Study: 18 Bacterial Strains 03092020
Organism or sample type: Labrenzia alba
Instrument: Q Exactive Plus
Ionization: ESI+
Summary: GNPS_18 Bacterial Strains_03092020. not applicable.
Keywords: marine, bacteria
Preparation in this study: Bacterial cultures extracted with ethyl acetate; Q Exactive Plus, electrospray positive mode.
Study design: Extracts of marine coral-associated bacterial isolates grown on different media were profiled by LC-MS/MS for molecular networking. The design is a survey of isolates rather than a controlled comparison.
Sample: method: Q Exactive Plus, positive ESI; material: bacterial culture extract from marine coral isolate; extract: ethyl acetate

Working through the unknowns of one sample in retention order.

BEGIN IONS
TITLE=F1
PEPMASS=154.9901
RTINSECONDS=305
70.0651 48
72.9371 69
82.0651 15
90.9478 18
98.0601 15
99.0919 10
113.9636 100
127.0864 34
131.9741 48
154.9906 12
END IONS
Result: Probably not a sample metabolite as such: iron adduct ion, FeC4H7N2O+.

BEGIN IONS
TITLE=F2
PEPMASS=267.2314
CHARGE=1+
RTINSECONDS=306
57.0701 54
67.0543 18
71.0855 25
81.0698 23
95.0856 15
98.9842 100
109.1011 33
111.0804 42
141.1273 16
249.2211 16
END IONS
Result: The ion is C17H31O2+.
Assigned peaks: 57.0701 = C4H9+; 67.0543 = C5H7+; 71.0855 = C5H11+ (C12H20O2 lost); 81.0698 = C6H9+ (C11H22O2 lost); 95.0856 = C7H11+ (C10H20O2 lost); 109.1011 = C8H13+ (C9H18O2 lost); 111.0804 = C7H11O+ (C10H20O lost); 141.1273 = C9H17O+ (C8H14O lost); 249.2211 = C17H29O+ (H2O lost)

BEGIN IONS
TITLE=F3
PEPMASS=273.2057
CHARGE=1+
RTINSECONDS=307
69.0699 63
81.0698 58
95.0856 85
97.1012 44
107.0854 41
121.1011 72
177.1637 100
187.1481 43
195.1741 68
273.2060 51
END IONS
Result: Tentatively 14-methoxy-14-oxotetradecanoic acid, COC(=O)CCCCCCCCCCCCC(=O)O or a related isomer (C15H28O4, [M+H]+). Likely class: Fatty Acyls.
Assigned peaks: 69.0699 = C5H9+; 81.0698 = C6H9+ (C9H20O4 lost); 95.0856 = C7H11+ (C8H18O4 lost); 97.1012 = C7H13+ (C8H16O4 lost); 107.0854 = C8H11+ (C7H18O4 lost); 177.1637 = C13H21+ (C2H8O4 lost); 187.1481 = C14H19+ (CH10O4 lost); 195.1741 = C13H23O+ (C2H6O3 lost); 273.2060 = C15H29O4+ (precursor)
Candidates for C15H28O4 [M+H]+, with the chance of each: 0.35 14-methoxy-14-oxotetradecanoic acid, COC(=O)CCCCCCCCCCCCC(=O)O; 0.06 Pentadecanedioic acid, O=C(O)CCCCCCCCCCCCCC(=O)O; 0.59 other

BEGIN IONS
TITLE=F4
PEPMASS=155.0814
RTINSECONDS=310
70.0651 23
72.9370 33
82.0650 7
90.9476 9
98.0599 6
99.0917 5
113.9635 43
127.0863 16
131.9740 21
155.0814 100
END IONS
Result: The ion is C7H11N2O2+.

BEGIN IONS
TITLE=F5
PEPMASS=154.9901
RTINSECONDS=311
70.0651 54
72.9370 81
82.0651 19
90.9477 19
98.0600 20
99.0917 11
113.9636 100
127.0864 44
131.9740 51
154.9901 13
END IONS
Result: Probably not a sample metabolite as such: iron adduct ion, FeC4H7N2O+.

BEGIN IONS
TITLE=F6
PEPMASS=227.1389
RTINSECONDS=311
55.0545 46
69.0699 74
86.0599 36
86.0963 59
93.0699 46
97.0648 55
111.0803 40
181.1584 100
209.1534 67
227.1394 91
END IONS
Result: C11H19N2O3+; most likely C11H18N2O3 as [M+H]+. No structure assigned.
Assigned peaks: 55.0545 = C4H7+ (C7H12N2O3 lost); 69.0699 = C5H9+ (C6H10N2O3 lost); 86.0599 = C4H8NO+ (C7H11NO2 lost); 86.0963 = C5H12N+ (C6H7NO3 lost); 93.0699 = C7H9+ (C4H10N2O3 lost); 97.0648 = C6H9O+ (C5H10N2O2 lost); 111.0803 = C7H11O+ (C4H8N2O2 lost); 227.1394 = C11H19N2O3+ (precursor)

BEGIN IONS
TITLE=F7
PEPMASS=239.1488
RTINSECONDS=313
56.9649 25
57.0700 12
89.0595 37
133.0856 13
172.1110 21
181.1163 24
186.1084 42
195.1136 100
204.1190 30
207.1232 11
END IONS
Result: Best ion formula, uncertain: C10H23O6+. Some main peaks are unassigned, so the spectrum may be mixed.

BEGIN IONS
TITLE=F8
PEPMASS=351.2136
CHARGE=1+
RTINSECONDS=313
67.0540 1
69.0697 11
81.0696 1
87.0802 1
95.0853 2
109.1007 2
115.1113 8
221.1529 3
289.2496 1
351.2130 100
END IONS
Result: Best ion formula, uncertain: C18H32NaO5+. This spectrum alone may not be enough to confirm it.
Assigned peaks: 67.0540 = C5H7+; 69.0697 = C5H9+; 81.0696 = C6H9+; 87.0802 = C5H11O+; 95.0853 = C7H11+; 109.1007 = C8H13+; 115.1113 = C7H15O+; 221.1529 = C14H21O2+ (C4H11NaO3 lost); 351.2130 = C18H32NaO5+ (precursor)

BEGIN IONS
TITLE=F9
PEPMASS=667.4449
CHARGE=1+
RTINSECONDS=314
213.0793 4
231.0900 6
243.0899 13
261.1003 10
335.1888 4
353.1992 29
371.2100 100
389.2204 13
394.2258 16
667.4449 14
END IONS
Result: Formula candidates: C36H64N2O7P+ (97% of fragment height). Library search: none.

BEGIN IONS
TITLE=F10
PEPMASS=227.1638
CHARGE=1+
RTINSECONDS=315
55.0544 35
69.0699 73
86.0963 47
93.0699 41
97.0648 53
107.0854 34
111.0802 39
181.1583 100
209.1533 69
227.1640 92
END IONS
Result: Neutral losses: H2O to 209.1533, CH2O2 to 181.1583. Small ions: 107.0854 C8H11+, 97.0648 C6H9O+, 93.0699 C7H9+, 69.0699 C5H9+, 55.0544 C4H7+. Formula: undetermined. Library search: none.

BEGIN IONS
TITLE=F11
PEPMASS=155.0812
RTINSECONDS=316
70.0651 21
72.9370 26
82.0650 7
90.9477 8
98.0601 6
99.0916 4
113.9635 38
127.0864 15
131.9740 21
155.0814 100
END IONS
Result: The ion is C7H11N2O2+.

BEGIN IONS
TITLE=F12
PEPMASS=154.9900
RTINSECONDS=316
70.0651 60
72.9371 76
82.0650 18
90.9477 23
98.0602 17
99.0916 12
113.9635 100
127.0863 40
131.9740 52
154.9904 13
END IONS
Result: Probably not a sample metabolite as such: iron adduct ion, FeC4H7N2O+.

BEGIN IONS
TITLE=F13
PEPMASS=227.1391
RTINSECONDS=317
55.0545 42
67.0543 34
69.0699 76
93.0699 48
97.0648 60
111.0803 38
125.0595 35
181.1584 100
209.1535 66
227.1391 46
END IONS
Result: C11H19N2O3+; most likely C11H18N2O3 as [M+H]+. No structure assigned.
Assigned peaks: 55.0545 = C4H7+ (C7H12N2O3 lost); 67.0543 = C5H7+ (C6H12N2O3 lost); 69.0699 = C5H9+ (C6H10N2O3 lost); 93.0699 = C7H9+ (C4H10N2O3 lost); 97.0648 = C6H9O+ (C5H10N2O2 lost); 111.0803 = C7H11O+ (C4H8N2O2 lost); 125.0595 = C7H9O2+ (C4H10N2O lost); 227.1391 = C11H19N2O3+ (precursor)

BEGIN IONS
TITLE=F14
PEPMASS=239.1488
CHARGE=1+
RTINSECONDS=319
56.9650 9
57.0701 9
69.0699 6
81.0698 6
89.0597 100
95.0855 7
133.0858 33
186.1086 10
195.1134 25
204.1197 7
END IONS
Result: C10H23O6+; most likely C10H22O6 as [M+H]+. No structure assigned.
Assigned peaks: 57.0701 = C4H9+ (C6H14O6 lost); 69.0699 = C5H9+ (C5H14O6 lost); 81.0698 = C6H9+ (C4H14O6 lost); 89.0597 = C4H9O2+ (C6H14O4 lost); 95.0855 = C7H11+ (C3H12O6 lost); 133.0858 = C6H13O3+ (C4H10O3 lost)
Candidates for C10H22O6 [M+H]+, with the chance of each: 0.45 pentaethylene glycol, OCCOCCOCCOCCOCCO; 0.04 OCCOCC(COCCO)COCCO; 0.03 4-[2-[2-(2-hydroxyethoxy)ethoxy]ethoxy]butane-1,3-diol, OCCOCCOCCOCC(O)CCO; 0.48 other

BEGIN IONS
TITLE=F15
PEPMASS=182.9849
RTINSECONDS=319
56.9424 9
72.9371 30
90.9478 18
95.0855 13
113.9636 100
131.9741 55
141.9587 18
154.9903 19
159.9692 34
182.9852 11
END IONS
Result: Likely inorganic or metal-containing ion. This scan alone may not settle the call.
